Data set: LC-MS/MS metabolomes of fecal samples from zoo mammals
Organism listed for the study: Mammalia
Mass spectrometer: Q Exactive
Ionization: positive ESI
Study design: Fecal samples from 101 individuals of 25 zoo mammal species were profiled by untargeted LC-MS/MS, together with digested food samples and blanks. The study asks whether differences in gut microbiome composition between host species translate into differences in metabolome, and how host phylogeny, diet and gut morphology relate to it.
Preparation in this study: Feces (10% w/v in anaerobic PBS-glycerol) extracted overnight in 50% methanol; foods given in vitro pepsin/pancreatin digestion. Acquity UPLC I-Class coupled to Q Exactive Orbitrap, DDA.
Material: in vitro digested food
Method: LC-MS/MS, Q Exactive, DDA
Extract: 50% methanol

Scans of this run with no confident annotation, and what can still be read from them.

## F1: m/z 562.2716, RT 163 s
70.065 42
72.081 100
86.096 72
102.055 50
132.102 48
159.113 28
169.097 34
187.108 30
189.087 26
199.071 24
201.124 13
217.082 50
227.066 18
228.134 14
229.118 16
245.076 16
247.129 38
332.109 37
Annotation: C23H40N5O11+; most likely C23H39N5O11 as [M+H]+. No structure assigned. (p = 0.71)

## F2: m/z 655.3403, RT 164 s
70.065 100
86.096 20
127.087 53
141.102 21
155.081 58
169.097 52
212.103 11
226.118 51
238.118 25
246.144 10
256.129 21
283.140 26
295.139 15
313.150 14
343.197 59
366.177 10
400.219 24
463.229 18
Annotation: C28H47N8O10+; most likely C28H46N8O10 as [M+H]+. No structure assigned. (p = 0.86).
Possible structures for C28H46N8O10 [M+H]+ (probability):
CC(NC(=O)C1CCCN1C(=O)CNC(=O)C(NC(=O)C1CCCN1C(=O)CN)C(C)O)C(=O)NCC(=O)NC(C(=O)O)C(C)C (in silico) 0.15
none of these 0.85

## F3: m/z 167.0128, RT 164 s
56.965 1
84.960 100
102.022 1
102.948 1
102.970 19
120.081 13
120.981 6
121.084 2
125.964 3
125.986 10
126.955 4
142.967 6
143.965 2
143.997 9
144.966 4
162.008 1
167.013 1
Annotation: Probably not a sample metabolite as such: calcium adduct ion, CaC5H7N2O2+. (p = 0.86)

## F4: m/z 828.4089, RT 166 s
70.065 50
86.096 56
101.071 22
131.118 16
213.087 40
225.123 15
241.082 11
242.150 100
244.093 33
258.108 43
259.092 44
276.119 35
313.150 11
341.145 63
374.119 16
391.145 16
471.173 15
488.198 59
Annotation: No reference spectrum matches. No formula scored well.

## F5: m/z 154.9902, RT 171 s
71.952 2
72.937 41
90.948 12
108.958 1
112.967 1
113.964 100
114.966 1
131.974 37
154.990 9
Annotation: Likely inorganic or metal-containing ion. (p = 0.80)

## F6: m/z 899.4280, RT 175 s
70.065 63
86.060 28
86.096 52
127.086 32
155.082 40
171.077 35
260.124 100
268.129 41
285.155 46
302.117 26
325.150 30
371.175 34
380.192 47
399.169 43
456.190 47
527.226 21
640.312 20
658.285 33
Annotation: Ion formula probably C38H63N10O13S+. (p = 0.52)

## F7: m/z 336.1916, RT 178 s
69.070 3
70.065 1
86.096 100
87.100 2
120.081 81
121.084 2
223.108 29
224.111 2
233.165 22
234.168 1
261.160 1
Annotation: [M+H]+ of C17H25N3O4; a weak lead is Leu-Phe-Gly, CC(C)CC(N)C(=O)NC(Cc1ccccc1)C(=O)NCC(=O)O or something close to it. Likely class: Polypeptides. (p = 0.52).
Possible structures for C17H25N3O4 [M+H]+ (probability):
Leu-Phe-Gly, CC(C)CC(N)C(=O)NC(Cc1ccccc1)C(=O)NCC(=O)O 0.38
Ile-Phe-Gly, CCC(C)C(N)C(=O)NC(Cc1ccccc1)C(=O)NCC(=O)O 0.07
none of these 0.55

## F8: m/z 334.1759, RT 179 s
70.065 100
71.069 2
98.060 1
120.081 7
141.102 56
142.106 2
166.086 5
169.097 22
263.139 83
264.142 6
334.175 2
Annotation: Likely Ala-Pro-Phe, CC(N)C(=O)N1CCCC1C(=O)NC(Cc1ccccc1)C(=O)O or a close isomer (C17H23N3O4, [M+H]+). (p = 0.74).
Possible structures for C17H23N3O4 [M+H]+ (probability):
Ala-Pro-Phe, CC(N)C(=O)N1CCCC1C(=O)NC(Cc1ccccc1)C(=O)O 0.74
none of these 0.26

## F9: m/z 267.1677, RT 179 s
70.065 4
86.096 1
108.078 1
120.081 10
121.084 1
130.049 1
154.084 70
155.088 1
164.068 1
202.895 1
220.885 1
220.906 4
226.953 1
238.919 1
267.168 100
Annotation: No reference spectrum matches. Tentative formulas, best first: C12H24N2NaO3+ 0.10.

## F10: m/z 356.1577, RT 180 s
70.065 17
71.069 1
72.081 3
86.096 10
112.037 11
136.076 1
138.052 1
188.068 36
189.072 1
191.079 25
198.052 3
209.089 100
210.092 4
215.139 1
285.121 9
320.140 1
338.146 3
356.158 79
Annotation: [M+Na]+ of C17H23N3O4; a weak lead is Ala-Pro-Phe, CC(N)C(=O)N1CCCC1C(=O)NC(Cc1ccccc1)C(=O)O or something close to it. This ion alone may not settle the call. (p = 0.65)

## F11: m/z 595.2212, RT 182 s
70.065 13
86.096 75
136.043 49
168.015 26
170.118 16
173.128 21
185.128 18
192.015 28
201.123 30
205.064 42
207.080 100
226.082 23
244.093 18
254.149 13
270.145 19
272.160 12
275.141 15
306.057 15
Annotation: C22H39N6O9S2+; most likely C22H38N6O9S2 as [M+H]+. No structure assigned. (p = 0.82)

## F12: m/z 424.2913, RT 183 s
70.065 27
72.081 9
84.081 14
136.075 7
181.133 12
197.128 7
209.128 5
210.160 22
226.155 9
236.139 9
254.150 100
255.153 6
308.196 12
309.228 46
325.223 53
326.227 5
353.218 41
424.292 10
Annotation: Ion formula probably C21H38N5O4+. (p = 0.50)

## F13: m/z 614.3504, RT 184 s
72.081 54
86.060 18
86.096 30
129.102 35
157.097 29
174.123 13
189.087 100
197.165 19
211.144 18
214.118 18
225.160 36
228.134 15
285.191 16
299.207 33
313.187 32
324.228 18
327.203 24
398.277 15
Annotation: C27H48N7O9+; most likely C27H47N7O9 as [M+H]+. No structure assigned. (p = 0.88)

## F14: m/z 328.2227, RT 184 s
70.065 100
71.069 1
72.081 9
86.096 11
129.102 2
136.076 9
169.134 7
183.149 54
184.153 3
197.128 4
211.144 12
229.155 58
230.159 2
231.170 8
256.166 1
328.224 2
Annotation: [M+H]+ of C16H29N3O4; a weak lead is Diprotin B, CC(C)CC(NC(=O)C1CCCN1C(=O)C(N)C(C)C)C(=O)O or something close to it. (p = 0.52).
Possible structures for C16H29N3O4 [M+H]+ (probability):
Diprotin B, CC(C)CC(NC(=O)C1CCCN1C(=O)C(N)C(C)C)C(=O)O 0.30
CCC(C)C(NC(=O)C1CCCN1C(=O)C(N)C(C)C)C(=O)O 0.11
none of these 0.59

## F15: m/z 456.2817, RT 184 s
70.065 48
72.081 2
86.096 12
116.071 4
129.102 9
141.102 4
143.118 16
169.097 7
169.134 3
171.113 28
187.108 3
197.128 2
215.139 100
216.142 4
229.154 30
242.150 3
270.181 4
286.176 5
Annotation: [M+H]+ of C21H37N5O6; a weak lead is CC(N)C(=O)NC(C)C(=O)N1CCCC1C(=O)NC(C(=O)NC(C(=O)O)C(C)C)C(C)C or something close to it. (p = 0.51)

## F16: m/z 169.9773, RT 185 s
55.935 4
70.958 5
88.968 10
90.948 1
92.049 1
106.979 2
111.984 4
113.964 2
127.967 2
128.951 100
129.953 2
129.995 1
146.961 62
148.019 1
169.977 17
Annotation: Likely inorganic or metal-containing ion. (p = 0.80)

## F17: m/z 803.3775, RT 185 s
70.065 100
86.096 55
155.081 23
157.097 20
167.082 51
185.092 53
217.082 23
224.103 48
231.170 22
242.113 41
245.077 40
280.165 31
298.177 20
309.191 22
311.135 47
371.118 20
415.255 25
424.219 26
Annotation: C33H55N8O15+; most likely C33H54N8O15 as [M+H]+. No structure assigned. Likely class: Polypeptides. (p = 0.88)

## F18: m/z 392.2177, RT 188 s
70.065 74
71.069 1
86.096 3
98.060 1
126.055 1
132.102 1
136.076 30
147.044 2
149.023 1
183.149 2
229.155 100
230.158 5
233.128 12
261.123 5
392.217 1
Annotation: [M+H]+ of C20H29N3O5; a weak lead is Tyr-Pro-Ile, CCC(C)C(NC(=O)C1CCCN1C(=O)C(N)Cc1ccc(O)cc1)C(=O)O or something close to it. (p = 0.53).
Possible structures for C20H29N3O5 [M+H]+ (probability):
Tyr-Pro-Ile, CCC(C)C(NC(=O)C1CCCN1C(=O)C(N)Cc1ccc(O)cc1)C(=O)O 0.19
Tyr-Pro-Leu, CC(C)CC(NC(=O)C1CCCN1C(=O)C(N)Cc1ccc(O)cc1)C(=O)O 0.18
none of these 0.63

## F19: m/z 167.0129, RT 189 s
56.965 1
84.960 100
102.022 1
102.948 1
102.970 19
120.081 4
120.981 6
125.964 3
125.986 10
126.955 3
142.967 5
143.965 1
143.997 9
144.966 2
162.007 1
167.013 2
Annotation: Likely inorganic or metal-containing ion. (p = 0.80)

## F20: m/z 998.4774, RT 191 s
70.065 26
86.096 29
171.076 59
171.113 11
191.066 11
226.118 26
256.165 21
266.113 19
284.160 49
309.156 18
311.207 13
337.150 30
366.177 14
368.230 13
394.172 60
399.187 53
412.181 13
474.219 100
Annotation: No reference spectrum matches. No formula scored well.

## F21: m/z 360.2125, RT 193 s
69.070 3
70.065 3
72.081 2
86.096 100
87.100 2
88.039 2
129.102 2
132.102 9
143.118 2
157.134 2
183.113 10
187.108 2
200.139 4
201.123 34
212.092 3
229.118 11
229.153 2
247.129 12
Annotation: [M+H]+ of C16H29N3O6; a weak lead is Leu-Asp-Ile, CCC(C)C(NC(=O)C(CC(=O)O)NC(=O)C(N)CC(C)C)C(=O)O or something close to it. (p = 0.51).
Possible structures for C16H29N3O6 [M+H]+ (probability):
Ile-Asp-Ile, CCC(C)C(N)C(=O)NC(CC(=O)O)C(=O)NC(C(=O)O)C(C)CC 0.13
Leu-Asp-Ile, CCC(C)C(NC(=O)C(CC(=O)O)NC(=O)C(N)CC(C)C)C(=O)O 0.08
Ile-Asp-Leu, CCC(C)C(N)C(=O)NC(CC(=O)O)C(=O)NC(CC(C)C)C(=O)O 0.06
Leu-Asp-Leu, CC(C)CC(N)C(=O)NC(CC(=O)O)C(=O)NC(CC(C)C)C(=O)O 0.06
none of these 0.67

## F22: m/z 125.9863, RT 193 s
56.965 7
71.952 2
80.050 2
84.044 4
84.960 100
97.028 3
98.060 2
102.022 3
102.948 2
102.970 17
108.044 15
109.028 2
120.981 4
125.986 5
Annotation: Probably not a sample metabolite as such: calcium adduct ion, CaC3H4NO2+. (p = 0.65)

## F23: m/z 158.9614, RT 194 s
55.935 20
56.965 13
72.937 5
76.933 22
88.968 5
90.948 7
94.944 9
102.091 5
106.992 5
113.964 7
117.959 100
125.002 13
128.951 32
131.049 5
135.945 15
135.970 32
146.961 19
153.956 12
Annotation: Likely inorganic or metal-containing ion. (p = 0.80)

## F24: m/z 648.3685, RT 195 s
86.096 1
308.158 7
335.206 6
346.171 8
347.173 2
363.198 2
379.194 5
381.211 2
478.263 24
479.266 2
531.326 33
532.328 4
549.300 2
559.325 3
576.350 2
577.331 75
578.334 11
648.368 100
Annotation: C29H51N7NaO8+; most likely C29H51N7O8 as [M+Na]+. No structure assigned. Likely class: Polypeptides. (p = 0.86)

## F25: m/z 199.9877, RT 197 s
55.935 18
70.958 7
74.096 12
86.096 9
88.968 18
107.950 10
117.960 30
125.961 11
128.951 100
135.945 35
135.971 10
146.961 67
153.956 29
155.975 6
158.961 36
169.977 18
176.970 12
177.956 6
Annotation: Likely inorganic or metal-containing ion. (p = 0.80)
